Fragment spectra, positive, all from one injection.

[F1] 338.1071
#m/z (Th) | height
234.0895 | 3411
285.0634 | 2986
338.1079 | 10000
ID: Tentatively Diethylene glycol dibenzoate, O=C(OCCOCCOC(=O)c1ccccc1)c1ccccc1 (C18H18O5, [M+Na]+). What was isolated is the M+1 isotope of that ion. Confidence 0.69. RT 3.2 min.

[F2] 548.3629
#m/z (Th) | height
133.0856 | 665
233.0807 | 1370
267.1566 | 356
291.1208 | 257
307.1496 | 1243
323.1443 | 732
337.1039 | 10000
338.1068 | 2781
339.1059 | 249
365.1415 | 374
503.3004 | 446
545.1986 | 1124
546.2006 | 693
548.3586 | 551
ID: Tentative composition C24H54NO12+. This scan alone may not settle the call. Some main peaks are unassigned, so the spectrum may be mixed. RT 3.2 min.

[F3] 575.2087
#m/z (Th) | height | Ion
167.0715 | 176 | C9H11O3+
233.0805 | 151 | 
249.1125 | 1230 | 
250.1157 | 400 | 
251.1173 | 183 | 
261.1081 | 324 | C13H18NaO4+
265.1445 | 230 | C15H21O4+
307.1523 | 175 | 
337.1044 | 1232 | C18H18NaO5+
338.1075 | 155 | 
365.1347 | 656 | C20H22NaO5+
366.1413 | 156 | 
495.1559 | 509 | 
575.2079 | 10000 | precursor
ID: [M+Na]+ of C27H36O12; probably Lyoniside, COc1cc(C2c3c(cc(OC)c(O)c3OC)CC(CO)C2COC2OCC(O)C(O)C2O)cc(OC)c1O or a near isomer. Confidence 0.87. RT 3.3 min.
Structure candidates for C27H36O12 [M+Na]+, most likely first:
  Lyoniside, COc1cc(C2c3c(cc(OC)c(O)c3OC)CC(CO)C2COC2OCC(O)C(O)C2O)cc(OC)c1O: 0.42
  none of these: 0.58

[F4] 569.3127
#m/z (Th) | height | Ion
219.0992 | 54 | 
233.1153 | 67 | 
249.1118 | 1429 | 
250.1142 | 161 | 
251.1244 | 62 | 
307.1487 | 71 | 
337.1072 | 63 | C11H22NaO10+
569.3126 | 10000 | precursor
ID: Likely dodecaethylene glycol, OCCOCCOCCOCCOCCOCCOCCOCCOCCOCCOCCOCCO (C24H50O13, [M+Na]+). This ion alone may not settle the call. Confidence 0.74. RT 3.3 min.

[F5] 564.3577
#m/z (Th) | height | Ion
89.0605 | 4263 | C4H9O2+ (piece *CCOCCO)
133.0856 | 10000 | C6H13O3+ (piece *CCOCCOCCO)
134.0885 | 757 | 
175.0970 | 767 | C8H15O4+
177.1122 | 4199 | C8H17O4+ (piece *CCOCCOCCOCCO)
221.1366 | 961 | C10H21O5+ (piece *CCOCCOCCOCCOCCO)
249.1120 | 1127 | C14H17O4+
251.1236 | 984 | 
307.1485 | 914 | 
337.1023 | 5229 | 
338.1069 | 834 | 
365.1339 | 1177 | 
547.3300 | 2732 | C24H51O13+ (loss of NH3)
564.3531 | 861 | precursor
ID: Likely dodecaethylene glycol, OCCOCCOCCOCCOCCOCCOCCOCCOCCOCCOCCOCCO (C24H50O13, [M+NH4]+). Likely class: Organooxygen compounds. Confidence 0.83. RT 3.3 min.
Structure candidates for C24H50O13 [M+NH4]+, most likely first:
  dodecaethylene glycol, OCCOCCOCCOCCOCCOCCOCCOCCOCCOCCOCCOCCO: 0.83
  none of these: 0.17

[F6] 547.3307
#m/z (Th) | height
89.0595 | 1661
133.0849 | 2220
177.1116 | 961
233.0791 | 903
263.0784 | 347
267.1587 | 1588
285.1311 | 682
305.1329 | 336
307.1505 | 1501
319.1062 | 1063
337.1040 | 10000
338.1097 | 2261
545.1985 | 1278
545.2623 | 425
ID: Composition C24H51O13+; not identified further. Some main peaks are unassigned, so the spectrum may be mixed. RT 3.3 min.

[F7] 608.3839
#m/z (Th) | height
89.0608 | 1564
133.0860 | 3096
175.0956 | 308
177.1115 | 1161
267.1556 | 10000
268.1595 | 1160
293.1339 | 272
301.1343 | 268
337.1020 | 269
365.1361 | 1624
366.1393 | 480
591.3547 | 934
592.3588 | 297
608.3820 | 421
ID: Composition C26H58NO14+; not identified further. Some main peaks are unassigned, so the spectrum may be mixed. RT 3.4 min.

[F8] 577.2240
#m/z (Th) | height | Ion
167.0693 | 367 | 
233.0791 | 294 | 
261.1093 | 856 | 
262.1141 | 218 | 
263.1255 | 569 | 
265.1397 | 1404 | C13H22NaO4+
267.1554 | 4053 | C13H24NaO4+
307.1498 | 820 | 
337.1050 | 4255 | C18H18NaO5+
338.1048 | 693 | 
365.1362 | 1783 | C20H22NaO5+
366.1398 | 371 | 
575.2021 | 303 | 
577.2231 | 10000 | precursor
ID: Tentatively Ssioriside, COc1cc(CC(CO)C(COC2OCC(O)C(O)C2O)Cc2cc(OC)c(O)c(OC)c2)cc(OC)c1O or a related isomer (C27H38O12, [M+Na]+). This ion alone may not settle the call. Confidence 0.51. RT 3.5 min.

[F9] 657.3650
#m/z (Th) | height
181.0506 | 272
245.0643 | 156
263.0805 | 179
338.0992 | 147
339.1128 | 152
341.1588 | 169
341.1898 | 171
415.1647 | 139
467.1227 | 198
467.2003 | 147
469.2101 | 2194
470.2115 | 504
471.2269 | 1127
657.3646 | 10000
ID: Tentative composition C28H58NaO15+. This ion alone may not settle the call. RT 3.5 min.

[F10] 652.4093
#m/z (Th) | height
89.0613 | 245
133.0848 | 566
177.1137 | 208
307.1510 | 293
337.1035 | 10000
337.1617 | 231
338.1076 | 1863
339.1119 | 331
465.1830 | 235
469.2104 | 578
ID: Tentative composition C28H62NO15+. RT 3.5 min.

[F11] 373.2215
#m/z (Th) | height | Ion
107.0848 | 1267 | C8H11+
109.1012 | 7778 | C8H13+
119.0867 | 1566 | C9H11+
123.0797 | 1311 | C8H11O+
133.1006 | 1917 | C10H13+
135.1170 | 10000 | C10H15+
136.1208 | 1624 | 
137.0956 | 3462 | C9H13O+
151.1113 | 1975 | C10H15O+
151.1483 | 3074 | C11H19+
175.1479 | 5176 | C13H19+ (loss of C6H14O7)
193.1584 | 8335 | C13H21O+ (loss of C6H12O6)
194.1616 | 1488 | 
211.1684 | 7188 | C13H23O2+ (loss of C6H10O5)
ID: C19H33O7+; most likely C19H32O7 as [M+H]+. No structure assigned. Confidence 0.97. RT 3.6 min.
Structure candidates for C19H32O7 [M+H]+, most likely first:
  CC1=CC(=O)CC(C)(C)C1CCC(C)OC1OC(CO)C(O)C(O)C1O: 0.12
  none of these: 0.88

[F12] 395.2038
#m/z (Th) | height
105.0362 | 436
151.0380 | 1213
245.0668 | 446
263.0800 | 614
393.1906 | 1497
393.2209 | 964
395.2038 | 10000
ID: Composition C19H32NaO7+; not identified further. This ion alone may not settle the call. RT 3.6 min.

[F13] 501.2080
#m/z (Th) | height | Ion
107.0490 | 720 | C7H7O+
163.1125 | 213 | C11H15O+
177.0064 | 213 | 
191.1409 | 228 | 
209.1548 | 1526 | C13H21O2+
259.0924 | 214 | C13H16NaO4+
265.1447 | 176 | C15H21O4+
268.0969 | 562 | 
291.0915 | 329 | 
291.1154 | 273 | 
309.0949 | 303 | 
499.1947 | 279 | 
499.2484 | 188 | 
501.2079 | 10000 | precursor
ID: C25H34NaO9+; most likely C25H34O9 as [M+Na]+. No structure assigned. This scan alone may not settle the call. Confidence 0.80. RT 3.6 min.
Structure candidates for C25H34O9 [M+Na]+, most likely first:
  OCC1OC(OC(CCc2ccc(O)cc2)CC(O)CCc2ccc(O)cc2)C(O)C(O)C1O: 0.37
  none of these: 0.63

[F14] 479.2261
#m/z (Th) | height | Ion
107.0494 | 10000 | C7H7O+
108.0535 | 994 | 
131.0510 | 532 | 
133.0649 | 2542 | C9H9O+
145.0651 | 468 | C10H9O+
147.0806 | 1810 | C10H11O+
149.0613 | 801 | C9H9O2+
161.0959 | 812 | C11H13O+
173.0595 | 782 | C11H9O2+
187.1103 | 3027 | C13H15O+
188.1153 | 504 | 
267.1591 | 1033 | C15H23O4+
281.1524 | 1309 | C19H21O2+ (loss of C6H14O7)
299.1623 | 485 | C19H23O3+ (loss of C6H12O6)
ID: Tentatively OCC1OC(OC(CCc2ccc(O)cc2)CC(O)CCc2ccc(O)cc2)C(O)C(O)C1O or a related isomer (C25H34O9, [M+H]+). Confidence 0.51. RT 3.6 min.
Structure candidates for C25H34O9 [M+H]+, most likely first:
  OCC1OC(OC(CCc2ccc(O)cc2)CC(O)CCc2ccc(O)cc2)C(O)C(O)C1O: 0.24
  none of these: 0.76

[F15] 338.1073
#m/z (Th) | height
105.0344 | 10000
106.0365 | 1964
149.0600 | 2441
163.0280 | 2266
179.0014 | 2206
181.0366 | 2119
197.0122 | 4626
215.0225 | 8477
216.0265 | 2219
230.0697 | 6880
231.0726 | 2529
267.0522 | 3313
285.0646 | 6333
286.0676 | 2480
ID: Tentative composition C18H18NaO5+. What was isolated is the M+1 isotope of that ion. RT 3.7 min.

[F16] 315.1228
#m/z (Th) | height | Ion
105.0338 | 3623 | C7H5O+ benzoyl
106.0371 | 343 | 
107.0490 | 1615 | C7H7O+ (piece *C(=O)c1ccccc1)
133.0645 | 1041 | C9H9O+ (loss of C9H10O4)
149.0592 | 10000 | C9H9O2+ (piece *CCOC(=O)c1ccccc1)
150.0622 | 757 | 
211.0741 | 244 | 
215.0210 | 306 | 
237.0896 | 456 | C16H13O2+ (loss of C2H6O3)
ID: Likely Diethylene glycol dibenzoate, O=C(OCCOCCOC(=O)c1ccccc1)c1ccccc1 (C18H18O5, [M+H]+). Likely class: Benzene and substituted derivatives. Confidence 0.90. RT 3.7 min.
Structure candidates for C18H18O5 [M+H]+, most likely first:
  Diethylene glycol dibenzoate, O=C(OCCOCCOC(=O)c1ccccc1)c1ccccc1: 0.90
  none of these: 0.10

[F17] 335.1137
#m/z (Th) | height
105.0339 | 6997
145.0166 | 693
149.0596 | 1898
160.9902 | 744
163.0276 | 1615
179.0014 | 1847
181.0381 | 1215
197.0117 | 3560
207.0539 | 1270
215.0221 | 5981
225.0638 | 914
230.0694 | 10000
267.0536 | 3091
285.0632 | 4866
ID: Likely metal adduct ion. Confidence 0.66. RT 3.7 min.

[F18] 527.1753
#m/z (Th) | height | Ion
140.0474 | 308 | 
153.0541 | 888 | C8H9O3+
154.0608 | 351 | 
155.0702 | 448 | C8H11O3+
181.0492 | 10000 | C9H9O4+
182.0523 | 1002 | 
185.0811 | 2161 | C9H13O4+
186.0835 | 297 | 
199.0585 | 400 | C9H11O5+
319.1493 | 221 | 
325.0909 | 635 | C15H17O8+
343.1032 | 301 | 
ID: Tentatively COc1cc(C(=O)OCC2OC(Oc3cc(OC)c(OC)c(OC)c3)C(O)C(O)C2O)cc(OC)c1O or a related isomer (C24H30O13, [M+H]+). Likely class: Tannins. Confidence 0.53. RT 3.7 min.
Structure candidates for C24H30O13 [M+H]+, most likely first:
  COc1cc(C(=O)OCC2OC(Oc3cc(OC)c(OC)c(OC)c3)C(O)C(O)C2O)cc(OC)c1O: 0.12
  COc1cc(OC)c(OC2OC(COC(=O)c3cc(OC)c(O)c(OC)c3)C(O)C(O)C2O)c(OC)c1 (in silico): 0.04
  none of these: 0.84

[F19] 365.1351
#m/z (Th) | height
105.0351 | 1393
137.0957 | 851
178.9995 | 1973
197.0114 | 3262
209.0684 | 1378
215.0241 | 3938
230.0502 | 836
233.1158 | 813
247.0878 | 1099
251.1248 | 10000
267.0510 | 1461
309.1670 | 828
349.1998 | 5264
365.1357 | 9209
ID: Tentative composition C20H22NaO5+. This scan alone may not settle the call. RT 3.8 min.

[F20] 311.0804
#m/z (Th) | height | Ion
92.0502 | 1450 | C6H6N+ (piece *c1ccc(N)cc1)
108.0446 | 3540 | C6H6NO+
127.0507 | 405 | C5H7N2O2+ (loss of C7H8N2O2S)
149.0596 | 822 | C9H9O2+ (loss of C3H6N4O2S)
154.0612 | 1066 | C6H8N3O2+ (piece *Nc1cc(OC)nc(OC)n1)
155.0676 | 923 | 
156.0112 | 3755 | C6H6NO2S+ (piece *S(=O)(=O)c1ccc(N)cc1)
156.0766 | 10000 | C6H10N3O2+ (piece *Nc1cc(OC)nc(OC)n1)
157.0795 | 679 | 
173.0586 | 869 | 
218.0235 | 999 | C6H8N3O4S+ (piece *S(=O)(=O)Nc1cc(OC)nc(OC)n1)
230.0796 | 393 | 
245.1026 | 1409 | C12H13N4O2+ (loss of H2O2S)
311.0802 | 1633 | precursor
ID: Likely Sulfadimethoxine, COc1cc(NS(=O)(=O)c2ccc(N)cc2)nc(OC)n1 (C12H14N4O4S, [M+H]+). Likely class: Benzene and substituted derivatives. Confidence 0.79. RT 3.9 min.
Structure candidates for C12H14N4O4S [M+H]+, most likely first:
  Sulfadimethoxine, COc1cc(NS(=O)(=O)c2ccc(N)cc2)nc(OC)n1: 0.79
  sulphamoprine, COc1cc(OC)nc(NS(=O)(=O)c2ccc(N)cc2)n1: 0.09
  Sulfadoxine, COc1ncnc(NS(=O)(=O)c2ccc(N)cc2)c1OC: 0.05
  none of these: 0.07

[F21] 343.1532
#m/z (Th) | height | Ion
95.0547 | 551 | 
95.0866 | 750 | C7H11+
105.0341 | 7866 | C7H5O+
106.0363 | 1113 | 
107.0868 | 562 | C8H11+
109.1027 | 621 | C8H13+
137.0612 | 832 | C8H9O2+
137.0944 | 568 | C9H13O+
140.0523 | 521 | 
163.0751 | 10000 | C10H11O2+ (loss of C10H12O3)
164.0796 | 897 | 
181.0513 | 1289 | C9H9O4+ (loss of C11H14O)
215.0241 | 692 | 
259.0859 | 738 | 
ID: C20H23O5+; most likely C20H22O5 as [M+H]+. No structure assigned. Confidence 0.79. RT 4.0 min.
Structure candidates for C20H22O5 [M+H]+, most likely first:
  Di(propylene glycol) dibenzoate, CC(COCC(C)OC(=O)c1ccccc1)OC(=O)c1ccccc1: 0.30
  2-(2-benzoyloxypropoxy)propyl benzoate, CC(COC(=O)c1ccccc1)OCC(C)OC(=O)c1ccccc1: 0.16
  3-(3-benzoyloxypropoxy)propyl benzoate, O=C(OCCCOCCCOC(=O)c1ccccc1)c1ccccc1: 0.12
  2-(1-benzoyloxypropan-2-yloxy)propyl benzoate, CC(COC(=O)c1ccccc1)OC(C)COC(=O)c1ccccc1: 0.08
  none of these: 0.34

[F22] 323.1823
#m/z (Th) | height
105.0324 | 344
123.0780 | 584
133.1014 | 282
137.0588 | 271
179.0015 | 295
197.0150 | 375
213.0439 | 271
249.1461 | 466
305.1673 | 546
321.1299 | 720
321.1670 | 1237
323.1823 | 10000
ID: Composition C16H28NaO5+; not identified further. This scan alone may not settle the call. RT 4.1 min.

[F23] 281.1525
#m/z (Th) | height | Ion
107.0492 | 756 | C7H7O+ (loss of C12H14O)
165.0707 | 1125 | C13H9+ (loss of C6H12O2)
181.0637 | 748 | C13H9O+ (loss of C6H12O)
183.0809 | 1516 | C13H11O+ (loss of C6H10O)
197.0584 | 2496 | C13H9O2+ (loss of C6H12)
199.0721 | 703 | 
207.0803 | 1132 | C15H11O+ (loss of C4H10O)
210.0672 | 813 | 
211.0756 | 10000 | C14H11O2+ (loss of C5H10)
212.0797 | 1881 | 
213.0893 | 881 | C14H13O2+ (loss of C5H8)
215.0211 | 775 | 
225.0893 | 2891 | C15H13O2+ (loss of C4H8)
239.1060 | 798 | C16H15O2+ (loss of C3H6)
ID: C19H21O2+; most likely C19H20O2 as [M+H]+. No structure assigned. Confidence 0.76. RT 4.1 min.

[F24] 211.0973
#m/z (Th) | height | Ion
77.0398 | 367 | 
95.0511 | 1273 | 
105.0345 | 10000 | C7H5O+ benzoyl
106.0403 | 442 | 
133.0978 | 300 | 
137.0570 | 228 | 
149.0599 | 6274 | C9H9O2+ (piece *CCOC(=O)c1ccccc1)
150.0614 | 508 | 
ID: Likely 2-(2-Hydroxyethoxy)ethyl benzoate, O=C(OCCOCCO)c1ccccc1 (C11H14O4, [M+H]+). Likely class: Benzene and substituted derivatives. Confidence 0.75. RT 4.2 min.
Structure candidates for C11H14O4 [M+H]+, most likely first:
  2-(2-Hydroxyethoxy)ethyl benzoate, O=C(OCCOCCO)c1ccccc1: 0.75
  none of these: 0.25

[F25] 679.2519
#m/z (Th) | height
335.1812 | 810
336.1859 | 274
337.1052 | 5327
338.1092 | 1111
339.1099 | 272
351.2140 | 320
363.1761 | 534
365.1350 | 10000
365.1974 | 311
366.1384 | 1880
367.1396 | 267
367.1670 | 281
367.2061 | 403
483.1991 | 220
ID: Candidate ion formulas, none certain: C40H39O10+ (97% of fragment height). RT 4.3 min.

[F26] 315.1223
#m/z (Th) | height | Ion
105.0339 | 3335 | C7H5O+
106.0371 | 347 | 
149.0592 | 10000 | C9H9O2+ (loss of C9H10O3)
150.0632 | 1145 | 
ID: Tentatively Diethylene glycol dibenzoate, O=C(OCCOCCOC(=O)c1ccccc1)c1ccccc1 (C18H18O5, [M+H]+). Confidence 0.56. RT 4.3 min.
Structure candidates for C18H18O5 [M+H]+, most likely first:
  Diethylene glycol dibenzoate, O=C(OCCOCCOC(=O)c1ccccc1)c1ccccc1: 0.56
  none of these: 0.44

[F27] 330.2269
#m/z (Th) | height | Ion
105.0332 | 1949 | C7H5O+
121.1015 | 396 | 
125.0604 | 422 | C7H9O2+
127.1109 | 556 | C8H15O+
149.0599 | 10000 | C9H9O2+ (loss of C8H23NO3)
150.0615 | 529 | 
155.1084 | 236 | 
163.1131 | 330 | 
191.1090 | 305 | 
209.1170 | 1743 | 
210.1198 | 264 | 
295.1885 | 316 | 
ID: C17H32NO5+; most likely C17H28O5 as [M+NH4]+. No structure assigned. This scan alone may not settle the call. Confidence 0.76. RT 4.3 min.

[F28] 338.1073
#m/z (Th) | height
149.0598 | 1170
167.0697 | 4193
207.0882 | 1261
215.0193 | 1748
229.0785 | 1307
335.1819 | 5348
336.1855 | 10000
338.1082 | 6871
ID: Tentative composition C18H18NaO5+. What was isolated is the M+1 isotope of that ion. RT 4.4 min.

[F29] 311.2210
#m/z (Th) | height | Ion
95.0871 | 776 | C7H11+
105.0342 | 5737 | C7H5O+
107.0853 | 1103 | C8H11+
123.0807 | 1328 | C8H11O+ (loss of C10H20O3)
125.0593 | 1076 | C7H9O2+ (loss of C11H22O2)
125.0961 | 921 | C8H13O+ (loss of C10H18O3)
127.1102 | 739 | C8H15O+ (loss of C10H16O3)
133.1005 | 669 | C10H13+ (loss of C8H18O4)
135.1161 | 926 | C10H15+ (loss of C8H16O4)
149.0607 | 10000 | C9H9O2+ (loss of C9H22O2)
149.0960 | 701 | C10H13O+ (loss of C8H18O3)
151.1105 | 723 | C10H15O+ (loss of C8H16O3)
189.1266 | 760 | 
209.1196 | 814 | C12H17O3+ (loss of C6H14O)
ID: C18H31O4+; most likely C18H30O4 as [M+H]+. No structure assigned. Confidence 0.74. RT 4.4 min.

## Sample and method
Sample origin: Homo sapiens
Acquired on: maXis
Preparation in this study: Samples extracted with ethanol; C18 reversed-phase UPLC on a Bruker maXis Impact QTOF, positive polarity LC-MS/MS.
Method: C18 RP-UPLC maXis Impact positive mode
Material: skin swab
Clinical group: healthy late preterm infant
